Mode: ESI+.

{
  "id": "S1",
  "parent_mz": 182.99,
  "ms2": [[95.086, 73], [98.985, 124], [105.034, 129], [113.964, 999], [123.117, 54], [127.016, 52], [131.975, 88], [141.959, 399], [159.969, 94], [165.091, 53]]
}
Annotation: Reads as iron adduct ion (FeC10H7+). Estimated probability 0.65. RT = 567 s

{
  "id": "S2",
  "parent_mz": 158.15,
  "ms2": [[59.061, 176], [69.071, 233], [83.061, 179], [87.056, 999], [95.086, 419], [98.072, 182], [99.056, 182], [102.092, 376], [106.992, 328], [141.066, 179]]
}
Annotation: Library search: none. No formula scored well. RT = 590 s

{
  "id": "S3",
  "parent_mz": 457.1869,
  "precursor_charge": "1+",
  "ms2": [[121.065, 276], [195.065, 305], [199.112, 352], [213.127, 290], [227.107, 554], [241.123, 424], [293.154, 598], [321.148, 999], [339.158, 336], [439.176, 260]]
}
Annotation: Reads as calcium adduct ion (CaC16H35NO11+). Estimated probability 0.63. RT = 547 s

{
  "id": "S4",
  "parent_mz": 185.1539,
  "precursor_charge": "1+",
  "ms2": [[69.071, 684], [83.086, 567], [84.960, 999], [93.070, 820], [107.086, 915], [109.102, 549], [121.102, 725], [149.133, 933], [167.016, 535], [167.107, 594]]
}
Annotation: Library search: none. No formula scored well. By mass alone: 109.102 C8H13+. RT = 592 s

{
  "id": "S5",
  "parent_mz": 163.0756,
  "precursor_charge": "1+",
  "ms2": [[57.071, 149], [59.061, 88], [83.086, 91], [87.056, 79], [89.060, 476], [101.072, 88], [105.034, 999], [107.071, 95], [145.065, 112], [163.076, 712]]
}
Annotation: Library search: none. No formula scored well. By mass alone: 89.060 C4H9O2+. RT = 598 s

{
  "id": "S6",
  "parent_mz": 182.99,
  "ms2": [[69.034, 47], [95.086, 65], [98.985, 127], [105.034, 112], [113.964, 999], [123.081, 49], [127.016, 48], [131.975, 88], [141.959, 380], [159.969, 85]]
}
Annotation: Reads as iron adduct ion (FeC10H7+). Estimated probability 0.65. RT = 587 s

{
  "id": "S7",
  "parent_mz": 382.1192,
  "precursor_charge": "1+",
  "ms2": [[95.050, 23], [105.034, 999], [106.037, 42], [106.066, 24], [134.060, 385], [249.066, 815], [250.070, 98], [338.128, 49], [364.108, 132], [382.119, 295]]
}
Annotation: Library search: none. No formula scored well. RT = 644 s

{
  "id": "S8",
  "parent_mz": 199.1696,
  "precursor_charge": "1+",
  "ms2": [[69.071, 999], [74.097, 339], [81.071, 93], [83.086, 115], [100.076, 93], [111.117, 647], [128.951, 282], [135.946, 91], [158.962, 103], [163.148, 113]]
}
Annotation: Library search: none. No formula scored well. By mass alone: 111.117 C8H15+. RT = 654 s

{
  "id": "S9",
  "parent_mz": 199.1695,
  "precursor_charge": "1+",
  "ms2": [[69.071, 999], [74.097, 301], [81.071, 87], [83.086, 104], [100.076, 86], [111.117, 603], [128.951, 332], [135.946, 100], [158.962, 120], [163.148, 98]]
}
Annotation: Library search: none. No formula scored well. By mass alone: 111.117 C8H15+. RT = 573 s

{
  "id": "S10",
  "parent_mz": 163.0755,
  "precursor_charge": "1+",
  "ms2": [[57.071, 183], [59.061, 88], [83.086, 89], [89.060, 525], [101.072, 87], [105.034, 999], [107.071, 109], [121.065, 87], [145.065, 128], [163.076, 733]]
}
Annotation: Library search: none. No formula scored well. By mass alone: 121.065 C8H9O+, 89.060 C4H9O2+. RT = 639 s

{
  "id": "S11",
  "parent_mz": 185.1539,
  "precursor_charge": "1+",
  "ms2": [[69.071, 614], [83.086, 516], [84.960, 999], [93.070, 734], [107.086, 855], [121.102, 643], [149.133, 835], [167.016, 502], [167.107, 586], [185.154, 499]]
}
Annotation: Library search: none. No formula scored well. RT = 549 s

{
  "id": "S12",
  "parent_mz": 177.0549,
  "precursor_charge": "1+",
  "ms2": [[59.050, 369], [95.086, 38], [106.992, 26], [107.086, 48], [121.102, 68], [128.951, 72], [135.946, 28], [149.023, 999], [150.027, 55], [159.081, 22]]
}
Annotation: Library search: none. No formula scored well. RT = 550 s

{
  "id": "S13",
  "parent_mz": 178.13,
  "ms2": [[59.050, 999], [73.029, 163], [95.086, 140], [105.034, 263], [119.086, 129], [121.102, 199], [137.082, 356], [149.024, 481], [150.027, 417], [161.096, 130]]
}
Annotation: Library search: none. No formula scored well. RT = 601 s

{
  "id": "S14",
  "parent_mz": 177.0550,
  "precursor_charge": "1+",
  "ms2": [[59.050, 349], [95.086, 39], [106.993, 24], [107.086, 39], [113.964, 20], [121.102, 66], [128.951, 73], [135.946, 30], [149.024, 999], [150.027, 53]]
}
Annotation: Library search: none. No formula scored well. RT = 591 s

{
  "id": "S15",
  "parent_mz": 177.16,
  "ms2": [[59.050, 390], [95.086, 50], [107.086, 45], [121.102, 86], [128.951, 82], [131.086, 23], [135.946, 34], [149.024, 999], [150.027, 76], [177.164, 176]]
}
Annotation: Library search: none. No formula scored well. RT = 563 s

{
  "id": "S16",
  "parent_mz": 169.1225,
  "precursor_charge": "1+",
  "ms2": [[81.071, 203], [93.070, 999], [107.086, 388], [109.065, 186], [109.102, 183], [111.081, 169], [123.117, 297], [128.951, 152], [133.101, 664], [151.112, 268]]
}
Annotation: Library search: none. No formula scored well. By mass alone: 151.112 C10H15O+, 123.117 C9H15+, 111.081 C7H11O+, 109.102 C8H13+, 109.065 C7H9O+, 107.086 C8H11+, 93.070 C7H9+. RT = 645 s

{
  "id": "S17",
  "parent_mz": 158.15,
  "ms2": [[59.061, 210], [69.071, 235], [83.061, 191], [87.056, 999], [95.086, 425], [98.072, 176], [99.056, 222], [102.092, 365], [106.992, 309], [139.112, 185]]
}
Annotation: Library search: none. No formula scored well. RT = 633 s

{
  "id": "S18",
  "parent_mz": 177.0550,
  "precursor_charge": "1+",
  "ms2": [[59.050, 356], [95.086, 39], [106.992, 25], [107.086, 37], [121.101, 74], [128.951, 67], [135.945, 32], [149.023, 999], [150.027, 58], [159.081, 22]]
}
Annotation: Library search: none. No formula scored well. RT = 652 s

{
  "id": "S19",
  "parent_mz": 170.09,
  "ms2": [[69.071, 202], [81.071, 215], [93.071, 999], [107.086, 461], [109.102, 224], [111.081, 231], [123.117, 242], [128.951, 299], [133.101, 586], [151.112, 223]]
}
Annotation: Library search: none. No formula scored well. RT = 641 s

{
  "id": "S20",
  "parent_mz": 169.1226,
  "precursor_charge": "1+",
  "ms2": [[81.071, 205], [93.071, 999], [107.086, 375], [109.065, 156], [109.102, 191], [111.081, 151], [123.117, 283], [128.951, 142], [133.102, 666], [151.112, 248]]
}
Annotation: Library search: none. No formula scored well. By mass alone: 151.112 C10H15O+, 123.117 C9H15+, 111.081 C7H11O+, 109.102 C8H13+, 109.065 C7H9O+, 107.086 C8H11+, 93.071 C7H9+. RT = 604 s

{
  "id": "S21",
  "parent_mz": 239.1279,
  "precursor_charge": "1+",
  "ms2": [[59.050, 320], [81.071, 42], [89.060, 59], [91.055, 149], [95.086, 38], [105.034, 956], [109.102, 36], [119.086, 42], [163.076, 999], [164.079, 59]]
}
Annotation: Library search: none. No formula scored well. By mass alone: 91.055 C7H7+, 89.060 C4H9O2+. RT = 647 s

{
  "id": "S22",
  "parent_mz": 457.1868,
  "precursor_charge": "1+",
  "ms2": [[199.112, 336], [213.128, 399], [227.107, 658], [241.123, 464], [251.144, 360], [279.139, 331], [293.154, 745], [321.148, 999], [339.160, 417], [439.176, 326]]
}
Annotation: Reads as calcium adduct ion (CaC16H35NO11+). Estimated probability 0.63. RT = 588 s

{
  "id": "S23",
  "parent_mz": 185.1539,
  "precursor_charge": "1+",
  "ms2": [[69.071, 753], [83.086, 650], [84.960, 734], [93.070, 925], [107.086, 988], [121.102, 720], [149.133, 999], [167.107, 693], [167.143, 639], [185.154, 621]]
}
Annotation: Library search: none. No formula scored well. By mass alone: 167.143 C11H19O+. RT = 638 s

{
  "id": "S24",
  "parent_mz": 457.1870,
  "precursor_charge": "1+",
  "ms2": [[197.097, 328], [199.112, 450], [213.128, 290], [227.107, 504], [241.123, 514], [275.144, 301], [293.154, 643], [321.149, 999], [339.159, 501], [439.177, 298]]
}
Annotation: Reads as calcium adduct ion (CaC16H35NO11+). Estimated probability 0.63. RT = 649 s

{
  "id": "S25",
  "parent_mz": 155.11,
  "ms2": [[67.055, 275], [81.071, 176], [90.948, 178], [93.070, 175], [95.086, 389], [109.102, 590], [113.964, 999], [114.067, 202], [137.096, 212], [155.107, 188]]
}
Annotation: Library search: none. No formula scored well. RT = 545 s

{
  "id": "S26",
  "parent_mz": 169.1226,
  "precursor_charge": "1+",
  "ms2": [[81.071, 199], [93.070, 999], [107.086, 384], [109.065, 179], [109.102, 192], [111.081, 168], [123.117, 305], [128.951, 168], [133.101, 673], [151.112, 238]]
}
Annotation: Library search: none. No formula scored well. By mass alone: 151.112 C10H15O+, 123.117 C9H15+, 111.081 C7H11O+, 109.102 C8H13+, 109.065 C7H9O+, 107.086 C8H11+, 93.070 C7H9+. RT = 543 s

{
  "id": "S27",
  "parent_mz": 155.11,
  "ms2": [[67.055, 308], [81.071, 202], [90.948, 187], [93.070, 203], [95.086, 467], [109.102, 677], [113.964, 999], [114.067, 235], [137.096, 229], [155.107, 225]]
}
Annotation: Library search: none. No formula scored well. RT = 635 s

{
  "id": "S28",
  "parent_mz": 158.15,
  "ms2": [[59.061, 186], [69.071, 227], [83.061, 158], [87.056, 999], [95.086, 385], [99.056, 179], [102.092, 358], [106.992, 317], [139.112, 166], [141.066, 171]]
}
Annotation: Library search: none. No formula scored well. RT = 565 s

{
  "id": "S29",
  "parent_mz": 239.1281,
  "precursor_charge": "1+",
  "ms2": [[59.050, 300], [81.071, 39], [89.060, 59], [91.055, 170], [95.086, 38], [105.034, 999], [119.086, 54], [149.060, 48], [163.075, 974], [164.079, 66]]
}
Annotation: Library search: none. No formula scored well. By mass alone: 119.086 C9H11+, 91.055 C7H7+, 89.060 C4H9O2+. RT = 560 s

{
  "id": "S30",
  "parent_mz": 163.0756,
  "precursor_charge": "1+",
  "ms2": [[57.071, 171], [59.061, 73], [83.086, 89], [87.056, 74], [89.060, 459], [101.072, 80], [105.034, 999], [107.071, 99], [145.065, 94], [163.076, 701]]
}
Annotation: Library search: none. No formula scored well. RT = 558 s

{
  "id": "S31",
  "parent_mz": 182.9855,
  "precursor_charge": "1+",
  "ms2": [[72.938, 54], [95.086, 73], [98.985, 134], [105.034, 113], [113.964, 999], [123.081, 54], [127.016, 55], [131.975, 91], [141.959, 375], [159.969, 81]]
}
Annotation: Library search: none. No formula scored well. RT = 614 s

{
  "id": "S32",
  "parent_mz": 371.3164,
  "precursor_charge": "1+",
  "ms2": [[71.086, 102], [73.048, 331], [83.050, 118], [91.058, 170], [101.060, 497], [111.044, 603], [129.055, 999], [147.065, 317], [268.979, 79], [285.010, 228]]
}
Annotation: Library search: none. No formula scored well. By mass alone: 147.065 C6H11O4+, 129.055 C6H9O3+, 111.044 C6H7O2+, 101.060 C5H9O2+. RT = 617 s

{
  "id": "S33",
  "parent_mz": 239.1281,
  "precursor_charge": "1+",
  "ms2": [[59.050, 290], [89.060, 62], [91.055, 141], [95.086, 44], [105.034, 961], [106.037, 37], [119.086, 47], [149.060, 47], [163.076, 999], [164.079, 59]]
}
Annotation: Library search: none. No formula scored well. By mass alone: 91.055 C7H7+, 89.060 C4H9O2+. RT = 606 s

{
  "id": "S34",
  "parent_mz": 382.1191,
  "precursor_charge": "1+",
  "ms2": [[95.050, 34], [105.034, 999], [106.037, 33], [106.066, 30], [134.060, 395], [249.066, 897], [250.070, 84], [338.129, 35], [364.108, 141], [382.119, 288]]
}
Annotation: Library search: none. No formula scored well. RT = 603 s

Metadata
Organism: Aspergillus terreus
MS platform: Q Exactive
Data set: FAC-MS A terreus
Accession: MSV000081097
